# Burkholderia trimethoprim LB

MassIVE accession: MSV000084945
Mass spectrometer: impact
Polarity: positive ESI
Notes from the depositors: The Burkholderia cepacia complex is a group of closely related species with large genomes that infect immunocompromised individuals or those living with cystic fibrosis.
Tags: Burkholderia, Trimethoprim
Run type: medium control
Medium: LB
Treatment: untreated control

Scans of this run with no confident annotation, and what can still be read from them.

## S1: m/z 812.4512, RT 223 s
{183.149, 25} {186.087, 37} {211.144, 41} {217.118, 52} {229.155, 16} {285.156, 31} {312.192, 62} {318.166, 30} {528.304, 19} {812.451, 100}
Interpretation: Tentative composition C36H62N9O12+.
Annotated peaks: m/z 186.087 C7H12N3O3+; m/z 211.144 C11H19N2O2+; m/z 217.118 C9H17N2O4+; m/z 229.155 C11H21N2O3+; m/z 812.451 precursor

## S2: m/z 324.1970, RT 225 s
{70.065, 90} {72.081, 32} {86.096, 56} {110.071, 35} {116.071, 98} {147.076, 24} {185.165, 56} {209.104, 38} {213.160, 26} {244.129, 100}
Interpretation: By mass alone: 147.076 C5H11N2O3+, 116.071 C5H10NO2+, 86.096 C5H12N+, 72.081 C4H10N+, 70.065 C4H8N+. Commonly read as 86.096 (leucine or isoleucine immonium), 70.065 (proline immonium), though other structures fit.

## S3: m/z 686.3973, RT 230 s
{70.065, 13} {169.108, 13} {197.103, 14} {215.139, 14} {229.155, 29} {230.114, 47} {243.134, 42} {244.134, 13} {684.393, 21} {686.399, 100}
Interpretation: Ion C33H52N9O7+, likely [M+H]+ of C33H51N9O7; structure open.
Annotated peaks: m/z 70.065 C4H8N+; m/z 169.108 C7H13N4O+; m/z 215.139 C10H19N2O3+; m/z 229.155 C11H21N2O3+; m/z 230.114 C9H16N3O4+; m/z 243.134 C11H19N2O4+; m/z 244.134 C15H18NO2+
Structure candidates for C33H51N9O7 [M+H]+, most likely first: CCC(C)C(NC(=O)C1CCCN1C(=O)C(Cc1ccccc1)NC(=O)C1CCCN1C(=O)CNC(=O)C(N)CCCNC(=N)N)C(=O)O, p=0.47; none of these, p=0.53

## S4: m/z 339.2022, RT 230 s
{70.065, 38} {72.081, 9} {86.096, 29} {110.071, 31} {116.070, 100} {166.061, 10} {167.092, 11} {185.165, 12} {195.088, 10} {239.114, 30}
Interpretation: By mass alone: 116.070 C5H10NO2+, 110.071 C5H8N3+, 86.096 C5H12N+, 72.081 C4H10N+, 70.065 C4H8N+. Commonly read as 110.071 (histidine immonium), 86.096 (leucine or isoleucine immonium), 70.065 (proline immonium), though other structures fit. Ranked ion formulas (unconfirmed): C16H27N4O4+ (score 0.30, explains 90%).

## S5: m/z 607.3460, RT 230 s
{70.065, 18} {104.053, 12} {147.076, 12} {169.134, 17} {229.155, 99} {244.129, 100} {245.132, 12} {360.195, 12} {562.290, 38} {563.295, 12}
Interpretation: Mass differences fit C2H7N to 562.290. By mass alone: 147.076 C5H11N2O3+, 70.065 C4H8N+. Commonly read as 70.065 (proline immonium), though other structures fit.

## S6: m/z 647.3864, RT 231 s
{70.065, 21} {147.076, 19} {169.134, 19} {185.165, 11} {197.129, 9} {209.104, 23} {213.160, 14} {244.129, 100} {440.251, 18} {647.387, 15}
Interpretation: By mass alone: 147.076 C5H11N2O3+, 70.065 C4H8N+. Commonly read as 70.065 (proline immonium), though other structures fit.

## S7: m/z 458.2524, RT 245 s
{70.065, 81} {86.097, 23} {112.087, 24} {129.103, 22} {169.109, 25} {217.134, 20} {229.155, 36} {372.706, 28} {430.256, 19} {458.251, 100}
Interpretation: Ion C22H32N7O4+, likely [M+H]+ of C22H31N7O4; structure open. Likely class: Carboxylic acids and derivatives. A better scan would help confirm this.
Annotated peaks: m/z 70.065 C4H8N+; m/z 86.097 C5H12N+; m/z 112.087 C5H10N3+; m/z 129.103 C6H13N2O+; m/z 169.109 C7H13N4O+; m/z 217.134 C13H17N2O+; m/z 229.155 C11H21N2O3+; m/z 430.256 C21H32N7O3+; m/z 458.251 precursor

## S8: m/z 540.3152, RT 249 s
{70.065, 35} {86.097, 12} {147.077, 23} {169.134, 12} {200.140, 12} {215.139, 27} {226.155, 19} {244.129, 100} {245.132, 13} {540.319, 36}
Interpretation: By mass alone: 147.077 C5H11N2O3+, 86.097 C5H12N+, 70.065 C4H8N+. Commonly read as 70.065 (proline immonium), though other structures fit.
